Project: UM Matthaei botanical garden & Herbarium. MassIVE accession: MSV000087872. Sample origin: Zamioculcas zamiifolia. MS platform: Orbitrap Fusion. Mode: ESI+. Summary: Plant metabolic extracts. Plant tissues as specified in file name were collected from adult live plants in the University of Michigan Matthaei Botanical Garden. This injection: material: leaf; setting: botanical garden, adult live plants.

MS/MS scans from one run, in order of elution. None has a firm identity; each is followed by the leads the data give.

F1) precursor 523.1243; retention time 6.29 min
153.0547: 976 "C8H9O3+"
191.0339: 310 "C10H7O4+"
371.0762: 999 "C19H15O8+"
What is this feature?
Ion C27H23O11+, likely [M+H]+ of C27H22O11; structure open. (p = 0.76)

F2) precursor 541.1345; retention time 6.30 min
147.0441: 98 "C9H7O2+"
149.0235: 61 "C8H5O3+"
153.0546: 291 "C8H9O3+"
163.0390: 243 "C9H7O3+"
181.0494: 69 "C9H9O4+"
283.0602: 999 "C16H11O5+"
311.0551: 564 "C17H11O6+"
371.0768: 42 "C19H15O8+"
389.0869: 38
Best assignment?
Ion C27H25O12+, likely [M+H]+ of C27H24O12; structure open. (p = 0.84)

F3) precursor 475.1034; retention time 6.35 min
163.0391: 999 "C9H7O3+"
173.0228: 33
221.0443: 50 "C11H9O5+"
255.0654: 33
267.0661: 84 "C16H11O4+"
268.0730: 210 "C16H12O4+•"
278.0577: 42
295.0595: 164 "C17H11O5+"
313.0709: 55 "C17H13O6+"
321.0729: 32
336.7919: 55
347.0556: 75 "C20H11O6+"
401.0916: 43
411.0876: 32
427.0808: 48 "C25H15O7+"
429.0984: 133 "C25H17O7+"
445.6594: 32
457.0928: 54 "C26H17O8+"
475.1080: 40 "C26H19O9+ (precursor)"
What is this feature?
Best ion formula, uncertain: C26H19O9+. (p = 0.51)

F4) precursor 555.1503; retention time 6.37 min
75.0447: 44 "C3H7O2+"
135.0441: 40 "C8H7O2+"
139.0389: 65 "C7H7O3+"
153.0546: 440 "C8H9O3+"
163.0390: 68 "C9H7O3+"
173.0234: 208
181.0490: 128 "C9H9O4+"
191.0341: 54 "C10H7O4+"
195.0653: 481 "C10H11O4+"
196.0730: 999 "C10H12O4+•"
205.0496: 72 "C11H9O4+"
265.0497: 36
325.0702: 112 "C18H13O6+"
357.0967: 444 "C19H17O7+"
371.0757: 134 "C19H15O8+"
Annotation?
Best ion formula, uncertain: C28H27O12+. (p = 0.51)

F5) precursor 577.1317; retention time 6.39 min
153.0548: 81 "C8H9O3+"
173.0237: 60
175.0367: 101 "C8H8NaO3+"
195.0651: 117 "C10H11O4+"
196.0733: 170 "C10H12O4+•"
221.0422: 999 "C9H10NaO5+"
357.0969: 216 "C19H17O7+"
379.0790: 262 "C19H16NaO7+"
397.0894: 559 "C19H18NaO8+"
577.1318: 518 "C28H26NaO12+ (precursor)"
Which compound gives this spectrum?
Ion C28H26NaO12+, likely [M+Na]+ of C28H26O12; structure open. (p = 0.88)

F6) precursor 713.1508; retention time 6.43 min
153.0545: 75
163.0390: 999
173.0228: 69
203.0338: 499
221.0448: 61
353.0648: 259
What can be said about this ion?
Formula candidates: C37H29O15+ 0.48; C30H34O18P+ 0.14.

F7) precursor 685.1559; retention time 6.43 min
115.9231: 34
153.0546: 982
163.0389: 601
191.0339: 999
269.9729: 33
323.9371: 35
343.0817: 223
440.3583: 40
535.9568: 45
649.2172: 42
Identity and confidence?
Formula candidates: C28H33N2O16S+ 0.28.

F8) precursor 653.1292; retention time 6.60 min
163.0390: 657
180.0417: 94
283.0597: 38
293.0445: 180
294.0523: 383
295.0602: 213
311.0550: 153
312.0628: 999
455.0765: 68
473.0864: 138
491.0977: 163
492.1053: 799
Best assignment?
Formula candidates: C35H25O13+ 0.53. The first would be C35H24O13 as [M+H]+. Assuming C35H25O13+: fragments: 491.0977 C26H19O10+, 473.0864 C26H17O9+, 455.0765 C26H15O8+, 311.0550 C17H11O6+, 295.0602 C17H11O5+, 293.0445 C17H9O5+, 163.0390 C9H7O3+.

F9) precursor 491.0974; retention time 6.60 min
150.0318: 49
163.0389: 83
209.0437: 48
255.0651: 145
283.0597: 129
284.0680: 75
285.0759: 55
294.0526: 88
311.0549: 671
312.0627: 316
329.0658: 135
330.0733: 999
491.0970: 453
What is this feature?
Formula candidates: C26H19O10+ 0.86. Assuming C26H19O10+: fragments: 329.0658 C17H13O7+, 311.0549 C17H11O6+, 285.0759 C16H13O5+, 283.0597 C16H11O5+, 255.0651 C15H11O4+, 209.0437 C10H9O5+, 163.0389 C9H7O3+.

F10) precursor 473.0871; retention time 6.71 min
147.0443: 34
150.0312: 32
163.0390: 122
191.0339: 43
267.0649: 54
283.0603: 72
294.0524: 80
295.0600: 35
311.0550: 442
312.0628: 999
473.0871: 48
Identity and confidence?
Formula candidates: C26H17O9+ 0.77; C21H22NaO9S+ 0.16. The first would be C26H16O9 as [M+H]+. Assuming C26H17O9+: assigned ions: 311.0550 C17H11O6+, 283.0603 C16H11O5+, 267.0649 C16H11O4+, 191.0339 C10H7O4+, 163.0390 C9H7O3+.

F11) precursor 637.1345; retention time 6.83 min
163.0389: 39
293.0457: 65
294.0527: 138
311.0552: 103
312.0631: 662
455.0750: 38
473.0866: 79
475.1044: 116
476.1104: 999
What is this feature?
Formula candidates: C35H25O12+ 0.49.

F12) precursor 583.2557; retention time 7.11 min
76.9823: 41
280.1445: 128 "C17H18N3O+"
304.1186: 87 "C16H18NO5+"
306.9905: 46
336.8697: 121
338.2421: 45
402.1815: 189 "C24H24N3O3+"
583.2560: 999 "C33H35N4O6+ (precursor)"
Annotation?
Best ion formula, uncertain: C33H35N4O6+. (p = 0.68).
Possible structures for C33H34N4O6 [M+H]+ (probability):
  C=Cc1c(C)c2n(c1=CC1=NC(=O)C(CCC(=O)O)=C1C)CCc1c([nH]c(C=C3NC(=O)C(CCC(=O)O)=C3C)c1C)C=2 (12%)
  C=CC1=C(C)C(=O)NC1=CC1=NC2=Cc3c(C)c(CCC(=O)O)c(C=C4NC(=O)C(C)=C4CCC(=O)O)n3CCC2=C1C (3%)
  something else (85%)

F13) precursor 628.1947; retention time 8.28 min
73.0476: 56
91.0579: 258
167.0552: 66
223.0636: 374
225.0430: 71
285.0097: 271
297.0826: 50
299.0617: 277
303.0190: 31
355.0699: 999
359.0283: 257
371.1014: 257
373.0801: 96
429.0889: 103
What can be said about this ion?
Likely siloxane background ion. (p = 0.95)
